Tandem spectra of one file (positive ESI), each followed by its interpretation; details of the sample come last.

{"spectrum": "F1", "z": "1+", "precursor_mz": 299.2579, "m_z": [299.2587, 57.0703, 95.0855, 71.0858, 81.0700, 69.0702, 109.1011, 85.1012, 83.0856, 57.0339, 97.1012, 67.0545, 123.1167, 217.1950], "int": [100, 72, 60, 59, 46, 37, 34, 33, 30, 28, 24, 21, 18, 17], "ion": ["precursor", "C4H9+", "C7H11+", "C5H11+", "C6H9+", "C5H9+", "C8H13+", "C6H13+", "C6H11+", "C3H5O+", "C7H13+", "C5H7+", "C9H15+", "C16H25+"]}
Result: Ion C18H35O3+, likely [M+H]+ of C18H34O3; structure open. Class: Fatty Acyls. Confidence 0.82. Retention time: 375 s.
Candidates for C18H34O3 [M+H]+, with the chance of each: 9-Oxooctadecanoic acid, CCCCCCCCCC(=O)CCCCCCCC(=O)O (30%); 10-Oxooctadecanoic acid, CCCCCCCCC(=O)CCCCCCCCC(=O)O (5%); FA 18:1+1O, CCCCCCCCC1OC1CCCCCCCC(=O)O (4%); none of these (61%)

{"spectrum": "F2", "z": "1+", "precursor_mz": 415.3207, "m_z": [397.3098, 97.1011, 125.0960, 415.3192, 159.1169, 107.0854, 189.1120, 119.0855, 95.0854, 147.1167, 81.0700, 133.1010, 145.1012, 255.2103], "int": [100, 81, 69, 64, 47, 43, 42, 38, 34, 32, 29, 28, 28, 25], "ion": ["C27H41O2+", "C7H13+", "C8H13O+", "precursor", "C12H15+", "C8H11+", "", "C9H11+", "C7H11+", "C11H15+", "C6H9+", "", "", "C19H27+"]}
Result: [M+H-2H2O]+ of C27H46O5; probably trihydroxycholestanoic acid, CC(CCCC(C)C1CCC2C3C(O)CC4CC(O)CCC4(C)C3CC(O)C12C)C(=O)O or a near isomer. Class: Steroids and steroid derivatives. Confidence 0.78. Retention time: 376 s.
Candidates for C27H46O5 [M+H-2H2O]+, with the chance of each: trihydroxycholestanoic acid, CC(CCCC(C)C1CCC2C3C(O)CC4CC(O)CCC4(C)C3CC(O)C12C)C(=O)O (20%); CC(CCCC(C)C1CC(O)C2C3C(O)CC4CC(O)CCC4(C)C3CCC12C)C(=O)O (6%); CCC1C(O)C2C(CC(O)C3(C)C(C(C)CC(C)C(=O)O)CCC23)C2(C)CCC(O)CC12 (4%); none of these (70%)

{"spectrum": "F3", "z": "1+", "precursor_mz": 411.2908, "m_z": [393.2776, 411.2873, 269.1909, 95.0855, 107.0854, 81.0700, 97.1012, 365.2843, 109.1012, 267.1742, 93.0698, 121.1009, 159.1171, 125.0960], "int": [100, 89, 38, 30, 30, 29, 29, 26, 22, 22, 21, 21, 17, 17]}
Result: Mass differences fit CH2O2 to 365.2843. By mass alone: 159.1171 C12H15+, 125.0960 C8H13O+, 109.1012 C8H13+, 107.0854 C8H11+, 97.1012 C7H13+, 95.0855 C7H11+, 93.0698 C7H9+, 81.0700 C6H9+. No confident formula. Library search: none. Retention time: 376 s.

{"spectrum": "F4", "z": "1+", "precursor_mz": 449.2657, "m_z": [155.0103, 136.9998, 313.2735, 449.2640, 98.9842, 57.0703, 95.0855, 71.0858, 57.0340, 81.0700, 85.1012, 211.0366, 109.1012, 83.0857], "int": [100, 75, 57, 49, 35, 32, 30, 26, 21, 19, 17, 15, 15, 14], "ion": ["C3H8O5P+", "C3H6O4P+", "C19H37O3+", "precursor", "H4O4P+", "C4H9+", "C7H11+", "C5H11+", "C3H5O+", "C6H9+", "C6H13+", "C6H12O6P+", "C8H13+", "C6H11+"]}
Result: Tentative composition C22H42O7P+. Another ion of the same compound would help confirm this. Confidence 0.67. Retention time: 377 s.

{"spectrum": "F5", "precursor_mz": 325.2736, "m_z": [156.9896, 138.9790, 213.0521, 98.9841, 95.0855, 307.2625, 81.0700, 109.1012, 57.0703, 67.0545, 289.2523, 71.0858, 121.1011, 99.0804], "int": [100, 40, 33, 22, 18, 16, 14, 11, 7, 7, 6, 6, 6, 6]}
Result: Ion C20H37O3+, likely [M+H]+ of C20H36O3; structure open. Much of the strong signal is not assigned to this ion. Retention time: 378 s.

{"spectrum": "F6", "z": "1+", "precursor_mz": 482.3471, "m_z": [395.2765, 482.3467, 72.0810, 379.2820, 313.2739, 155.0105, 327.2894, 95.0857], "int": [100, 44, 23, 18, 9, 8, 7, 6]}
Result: By mass alone: 95.0857 C7H11+, 72.0810 C4H10N+. No confident formula. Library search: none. Retention time: 379 s.

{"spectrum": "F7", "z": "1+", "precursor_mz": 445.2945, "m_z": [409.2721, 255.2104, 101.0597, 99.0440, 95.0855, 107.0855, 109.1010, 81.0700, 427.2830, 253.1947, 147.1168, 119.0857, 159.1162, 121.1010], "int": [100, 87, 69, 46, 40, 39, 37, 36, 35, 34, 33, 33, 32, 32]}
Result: Mass differences fit H2O to 427.2830, 2 H2O to 409.2721. By mass alone: 147.1168 C11H15+, 119.0857 C9H11+, 109.1010 C8H13+, 107.0855 C8H11+, 101.0597 C5H9O2+, 99.0440 C5H7O2+, 95.0855 C7H11+, 81.0700 C6H9+. No confident formula. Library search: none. Retention time: 379 s.

{"spectrum": "F8", "z": "1+", "precursor_mz": 261.2213, "m_z": [261.2211, 243.2107, 93.0699, 121.1012, 81.0700, 95.0855, 107.0855, 131.0855, 145.1011, 147.1168, 159.1170, 135.1167, 173.1325, 201.1635], "int": [100, 70, 33, 31, 31, 30, 29, 27, 26, 25, 24, 23, 22, 21], "ion": ["precursor", "C18H27+", "C7H9+", "", "C6H9+", "C7H11+", "C8H11+", "C10H11+", "", "C11H15+", "C12H15+", "C10H15+", "C13H17+", "C15H21+"]}
Result: A weak lead: FA 18:3, C18H30O2, [M+H-H2O]+. Confidence 0.54. Retention time: 381 s.

{"spectrum": "F9", "z": "1+", "precursor_mz": 579.3500, "m_z": [579.3500, 81.0701, 107.0855, 109.1012, 133.1008, 125.0962, 95.0857, 93.0700, 83.0857, 67.0545, 135.1169, 121.1011, 97.1014, 163.1126], "int": [100, 18, 15, 13, 13, 11, 11, 10, 9, 8, 8, 8, 8, 8], "ion": ["precursor", "C6H9+", "C8H11+", "C8H13+", "", "C8H13O+", "C7H11+", "C7H9+", "C6H11+", "C5H7+", "C10H15+", "", "C7H13+", "C11H15O+"]}
Result: Tentative composition C30H52NaO9+. Another ion of the same compound would help confirm this. Confidence 0.78. Retention time: 382 s.

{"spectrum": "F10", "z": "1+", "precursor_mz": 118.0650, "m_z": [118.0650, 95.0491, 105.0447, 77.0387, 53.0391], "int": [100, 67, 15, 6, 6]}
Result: Tentative composition C8H8N+. Retention time: 382 s.

{"spectrum": "F11", "z": "1+", "precursor_mz": 249.1848, "m_z": [249.1847, 193.1222, 57.0703, 137.0597, 95.0854, 81.0700, 119.0854, 107.0855, 109.0647, 133.1011, 121.1009, 109.1012, 93.0699, 79.0544], "int": [100, 62, 20, 10, 10, 9, 9, 9, 7, 7, 7, 7, 7, 7], "ion": ["precursor", "C12H17O2+", "C4H9+", "C8H9O2+", "C7H11+", "C6H9+", "C9H11+", "C8H11+", "C7H9O+", "", "", "C8H13+", "C7H9+", "C6H7+"]}
Result: Tentatively 3',5'-Bis(tert-butyl)-4'-hydroxyacetophenone, CC(=O)c1cc(C(C)(C)C)c(O)c(C(C)(C)C)c1 (C16H24O2, [M+H]+). Confidence 0.61. Retention time: 382 s.
Candidates for C16H24O2 [M+H]+, with the chance of each: 3',5'-Bis(tert-butyl)-4'-hydroxyacetophenone, CC(=O)c1cc(C(C)(C)C)c(O)c(C(C)(C)C)c1 (61%); none of these (39%)

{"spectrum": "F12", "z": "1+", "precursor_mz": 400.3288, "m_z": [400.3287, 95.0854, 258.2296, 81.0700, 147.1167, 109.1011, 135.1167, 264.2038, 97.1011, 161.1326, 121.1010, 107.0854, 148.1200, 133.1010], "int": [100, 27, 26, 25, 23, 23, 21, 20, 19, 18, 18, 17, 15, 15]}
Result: Composition C27H43O2+; not identified further. Class: Steroids and steroid derivatives. What was isolated is the M+1 isotope of that ion. Confidence 0.95. Retention time: 384 s.

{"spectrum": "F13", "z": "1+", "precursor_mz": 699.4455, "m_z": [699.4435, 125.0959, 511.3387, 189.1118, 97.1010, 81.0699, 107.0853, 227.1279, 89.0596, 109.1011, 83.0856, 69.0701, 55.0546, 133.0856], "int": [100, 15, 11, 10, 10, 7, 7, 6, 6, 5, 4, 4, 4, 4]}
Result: By mass alone: 125.0959 C8H13O+, 109.1011 C8H13+, 107.0853 C8H11+, 97.1010 C7H13+, 89.0596 C4H9O2+, 83.0856 C6H11+, 81.0699 C6H9+, 69.0701 C5H9+, 55.0546 C4H7+. No confident formula. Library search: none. Retention time: 385 s.

{"spectrum": "F14", "z": "1+", "precursor_mz": 452.3215, "m_z": [89.0597, 155.0701, 163.1328, 145.1222, 317.1957, 217.1070, 107.0702, 255.1589, 157.0858, 111.0440, 57.0703, 101.0960, 173.0807, 261.1331], "int": [100, 98, 91, 69, 42, 31, 22, 21, 17, 16, 16, 16, 13, 9], "ion": ["C4H9O2+", "C8H11O3+", "C8H19O3+", "C8H17O2+", "", "C10H17O5+", "C4H11O3+", "", "C8H13O3+", "C6H7O2+", "C4H9+", "C6H13O+", "C8H13O4+", ""]}
Result: [M+NH4]+ of C22H42O8, probably Bis[2-(2-butoxyethoxy)ethyl] hexandioate, CCCCOCCOCCOC(=O)CCCCC(=O)OCCOCCOCCCC. Confidence 0.70. Retention time: 385 s.
Candidates for C22H42O8 [M+NH4]+, with the chance of each: Bis[2-(2-butoxyethoxy)ethyl] hexandioate, CCCCOCCOCCOC(=O)CCCCC(=O)OCCOCCOCCCC (70%); none of these (30%)

{"spectrum": "F15", "z": "1+", "precursor_mz": 443.3517, "m_z": [425.3428, 95.0855, 97.0647, 121.1011, 107.0855, 159.1168, 175.1478, 119.0854, 109.1012, 177.1637, 201.1634, 161.1326, 81.0700, 133.1011], "int": [100, 96, 93, 83, 83, 81, 72, 72, 70, 66, 65, 65, 63, 59], "ion": ["", "C7H11+", "C6H9O+", "", "C8H11+", "C12H15+", "C13H19+", "C9H11+", "C8H13+", "C13H21+", "C15H21+", "C12H17+", "C6H9+", ""]}
Result: Ion C29H47O3+, likely [M+H]+ of C29H46O3; structure open. Confidence 0.85. Retention time: 386 s.

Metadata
Source given for the study: environmental samples
Acquired on: Q Exactive
Method: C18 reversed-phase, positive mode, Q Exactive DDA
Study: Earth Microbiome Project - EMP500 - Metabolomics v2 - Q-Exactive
